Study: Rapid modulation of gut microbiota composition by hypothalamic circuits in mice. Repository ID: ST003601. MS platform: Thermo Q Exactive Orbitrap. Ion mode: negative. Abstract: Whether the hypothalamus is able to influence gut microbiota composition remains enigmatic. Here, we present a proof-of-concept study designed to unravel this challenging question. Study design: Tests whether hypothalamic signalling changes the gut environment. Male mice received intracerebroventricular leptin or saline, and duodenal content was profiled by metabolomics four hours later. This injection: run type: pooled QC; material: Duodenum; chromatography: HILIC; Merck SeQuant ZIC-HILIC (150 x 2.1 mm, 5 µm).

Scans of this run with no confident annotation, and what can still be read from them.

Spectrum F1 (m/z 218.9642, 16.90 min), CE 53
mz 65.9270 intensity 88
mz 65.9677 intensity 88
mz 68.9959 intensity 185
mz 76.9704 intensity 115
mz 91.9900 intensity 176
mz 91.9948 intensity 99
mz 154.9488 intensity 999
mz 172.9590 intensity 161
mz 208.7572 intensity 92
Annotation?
Reads as inorganic or metal-containing ion. A better scan would help confirm this. Estimated probability 0.78.

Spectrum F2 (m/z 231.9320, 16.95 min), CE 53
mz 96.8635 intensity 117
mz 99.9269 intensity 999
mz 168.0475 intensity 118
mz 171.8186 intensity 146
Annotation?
Reads as inorganic or metal-containing ion. Estimated probability 0.65.

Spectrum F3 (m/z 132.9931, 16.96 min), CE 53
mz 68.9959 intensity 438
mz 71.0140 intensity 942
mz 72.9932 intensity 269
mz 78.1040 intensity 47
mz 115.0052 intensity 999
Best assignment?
By mass alone: 71.0140 C3H3O2-. No formula scored well. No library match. The spectrum may be mixed.

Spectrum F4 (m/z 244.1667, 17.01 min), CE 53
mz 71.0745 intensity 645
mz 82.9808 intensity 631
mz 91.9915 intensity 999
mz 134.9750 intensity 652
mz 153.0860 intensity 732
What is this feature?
Ion formula probably C11H22N3O3-. A better scan would help confirm this. Some main peaks are unassigned, so the spectrum may be mixed.

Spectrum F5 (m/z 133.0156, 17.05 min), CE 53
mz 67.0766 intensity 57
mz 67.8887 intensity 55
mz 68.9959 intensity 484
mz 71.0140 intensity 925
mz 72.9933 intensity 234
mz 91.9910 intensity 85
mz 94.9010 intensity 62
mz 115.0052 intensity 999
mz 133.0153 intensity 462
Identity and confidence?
Ion formula probably C5HN4O-. A better scan would help confirm this.

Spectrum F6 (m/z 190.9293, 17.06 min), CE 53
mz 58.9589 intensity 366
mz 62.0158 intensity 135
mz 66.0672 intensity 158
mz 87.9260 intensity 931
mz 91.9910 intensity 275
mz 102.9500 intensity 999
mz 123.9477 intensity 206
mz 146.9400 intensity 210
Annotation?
Reads as inorganic or metal-containing ion. Estimated probability 0.80.

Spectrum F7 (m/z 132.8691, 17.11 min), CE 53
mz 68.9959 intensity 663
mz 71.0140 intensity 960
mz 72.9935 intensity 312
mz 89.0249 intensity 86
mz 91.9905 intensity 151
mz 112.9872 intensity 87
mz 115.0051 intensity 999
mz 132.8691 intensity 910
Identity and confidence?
No formula scored well. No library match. The spectrum may be mixed.

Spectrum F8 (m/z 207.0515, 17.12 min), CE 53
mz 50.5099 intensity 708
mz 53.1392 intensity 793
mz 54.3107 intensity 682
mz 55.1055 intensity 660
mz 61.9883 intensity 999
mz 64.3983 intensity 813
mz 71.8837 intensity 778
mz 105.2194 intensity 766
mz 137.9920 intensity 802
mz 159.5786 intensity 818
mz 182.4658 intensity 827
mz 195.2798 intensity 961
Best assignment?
Ion formula probably C7H11O7-. A better scan would help confirm this. Some main peaks are unassigned, so the spectrum may be mixed.

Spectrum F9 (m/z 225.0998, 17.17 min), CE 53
mz 52.9281 intensity 142
mz 70.0305 intensity 204 C3H4NO-
mz 81.0462 intensity 999 C4H5N2-
mz 87.0573 intensity 723 C3H7N2O-
mz 91.9908 intensity 221
mz 93.0469 intensity 209 C5H5N2-
mz 110.0741 intensity 559
mz 118.1161 intensity 180
mz 133.0929 intensity 221
mz 152.9399 intensity 232
mz 181.1112 intensity 250
mz 225.1003 intensity 437 precursor
Which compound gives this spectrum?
Tentatively Alanylhistidine, CC(N)C(=O)NC(Cc1cnc[nH]1)C(=O)O or a related isomer (C9H14N4O3, [M-H]-). Estimated probability 0.58.
Chance of each structure for C9H14N4O3 [M-H]-: Alanylhistidine, CC(N)C(=O)NC(Cc1cnc[nH]1)C(=O)O, p=0.58; Carnosine, NCCC(=O)NC(Cc1cnc[nH]1)C(=O)O, p=0.10; other, p=0.32

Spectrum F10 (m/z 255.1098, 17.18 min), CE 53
mz 73.0411 intensity 201 C2H5N2O-
mz 80.0386 intensity 253 C4H4N2-•
mz 81.0464 intensity 370 C4H5N2-
mz 91.9896 intensity 138
mz 93.0470 intensity 184
mz 105.9397 intensity 109
mz 110.0739 intensity 999
mz 154.0633 intensity 166
mz 211.0847 intensity 129 C8H11N4O3-
mz 255.1106 intensity 189 precursor
What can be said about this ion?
[M-H]- of C10H16N4O4; probably Thr-His, CC(O)C(N)C(=O)NC(Cc1cnc[nH]1)C(=O)O or a near isomer. Likely class: Carboxylic acids and derivatives. Estimated probability 0.76.
Chance of each structure for C10H16N4O4 [M-H]-: Thr-His, CC(O)C(N)C(=O)NC(Cc1cnc[nH]1)C(=O)O, p=0.76; other, p=0.24

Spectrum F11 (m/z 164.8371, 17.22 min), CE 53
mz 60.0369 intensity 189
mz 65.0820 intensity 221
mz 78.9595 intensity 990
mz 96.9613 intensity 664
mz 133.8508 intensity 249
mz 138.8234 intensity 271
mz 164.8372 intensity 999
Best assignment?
Reads as inorganic or metal-containing ion. Estimated probability 0.65.

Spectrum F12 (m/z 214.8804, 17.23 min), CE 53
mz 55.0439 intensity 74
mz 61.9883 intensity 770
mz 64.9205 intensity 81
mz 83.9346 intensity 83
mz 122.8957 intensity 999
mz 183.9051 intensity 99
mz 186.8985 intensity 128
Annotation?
Reads as inorganic or metal-containing ion. Estimated probability 0.80.

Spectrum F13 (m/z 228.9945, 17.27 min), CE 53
mz 68.9959 intensity 999 CF3-
mz 112.9871 intensity 292
mz 182.9896 intensity 74 C3HF6O2-
Identity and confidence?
Ion formula probably C4H3F6O4-. Estimated probability 0.84.

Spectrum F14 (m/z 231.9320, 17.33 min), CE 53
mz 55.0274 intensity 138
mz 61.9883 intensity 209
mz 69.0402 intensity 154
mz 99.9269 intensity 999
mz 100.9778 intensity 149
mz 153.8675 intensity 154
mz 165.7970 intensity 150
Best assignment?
Reads as inorganic or metal-containing ion. Estimated probability 0.65.

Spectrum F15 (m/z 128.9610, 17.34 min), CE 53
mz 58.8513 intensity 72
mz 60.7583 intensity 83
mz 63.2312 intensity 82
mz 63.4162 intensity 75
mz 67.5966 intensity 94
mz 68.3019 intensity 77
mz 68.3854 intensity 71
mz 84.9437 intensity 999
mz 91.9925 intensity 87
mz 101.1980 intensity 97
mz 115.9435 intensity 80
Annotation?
Reads as inorganic or metal-containing ion. A better scan would help confirm this. Estimated probability 0.78. The spectrum may be mixed.

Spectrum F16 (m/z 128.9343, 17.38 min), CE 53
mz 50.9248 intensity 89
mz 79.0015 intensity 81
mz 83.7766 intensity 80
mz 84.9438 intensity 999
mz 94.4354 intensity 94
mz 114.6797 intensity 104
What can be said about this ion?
Reads as inorganic or metal-containing ion. A better scan would help confirm this. Estimated probability 0.78.

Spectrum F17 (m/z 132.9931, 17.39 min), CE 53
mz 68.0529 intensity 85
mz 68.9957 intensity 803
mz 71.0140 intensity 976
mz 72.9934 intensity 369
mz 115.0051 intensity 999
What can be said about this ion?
By mass alone: 71.0140 C3H3O2-. No formula scored well. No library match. The spectrum may be mixed.

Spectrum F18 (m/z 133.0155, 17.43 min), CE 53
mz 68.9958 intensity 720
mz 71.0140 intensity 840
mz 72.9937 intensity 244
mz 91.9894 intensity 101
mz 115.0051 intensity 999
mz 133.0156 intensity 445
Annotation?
Ion formula probably C5HN4O-. A better scan would help confirm this.

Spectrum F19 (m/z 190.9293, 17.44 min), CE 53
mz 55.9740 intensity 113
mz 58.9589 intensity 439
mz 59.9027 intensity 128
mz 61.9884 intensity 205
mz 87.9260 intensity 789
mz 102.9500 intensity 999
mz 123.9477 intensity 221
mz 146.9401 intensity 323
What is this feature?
Reads as inorganic or metal-containing ion. Estimated probability 0.80.

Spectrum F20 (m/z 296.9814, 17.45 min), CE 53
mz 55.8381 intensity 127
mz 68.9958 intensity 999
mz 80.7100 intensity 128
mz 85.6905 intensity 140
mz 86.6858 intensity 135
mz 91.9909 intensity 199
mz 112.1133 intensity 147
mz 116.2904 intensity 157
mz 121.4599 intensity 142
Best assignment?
Composition C5H4F6NaO6-; not identified further. This ion alone may not settle the call.

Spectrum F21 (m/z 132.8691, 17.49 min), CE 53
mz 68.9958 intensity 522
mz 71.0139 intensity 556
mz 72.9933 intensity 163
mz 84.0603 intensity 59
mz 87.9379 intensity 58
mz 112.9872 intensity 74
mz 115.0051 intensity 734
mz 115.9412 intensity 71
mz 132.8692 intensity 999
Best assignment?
No formula scored well. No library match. The spectrum may be mixed.

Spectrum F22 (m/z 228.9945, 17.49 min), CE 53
mz 68.9958 intensity 999 CF3-
mz 69.9991 intensity 381
mz 91.9909 intensity 84
mz 112.9879 intensity 167
mz 113.9908 intensity 81
mz 211.8815 intensity 59
Best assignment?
Composition C4H3F6O4-; not identified further. A better scan would help confirm this. Estimated probability 0.97.

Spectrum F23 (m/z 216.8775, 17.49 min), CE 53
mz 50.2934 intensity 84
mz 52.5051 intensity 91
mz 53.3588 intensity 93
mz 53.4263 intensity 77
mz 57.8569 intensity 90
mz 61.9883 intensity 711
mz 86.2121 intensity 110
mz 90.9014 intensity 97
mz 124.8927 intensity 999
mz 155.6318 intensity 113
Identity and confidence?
Reads as inorganic or metal-containing ion. A better scan would help confirm this. Estimated probability 0.78.

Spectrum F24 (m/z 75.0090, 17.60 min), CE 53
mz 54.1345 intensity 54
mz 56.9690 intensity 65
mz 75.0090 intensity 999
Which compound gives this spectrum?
Composition C2H3O3-; not identified further. A better scan would help confirm this.

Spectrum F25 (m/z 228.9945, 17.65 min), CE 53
mz 68.9959 intensity 999 CF3-
mz 112.9871 intensity 279
mz 182.9897 intensity 80 C3HF6O2-
Identity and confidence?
Ion formula probably C4H3F6O4-. Estimated probability 0.84.
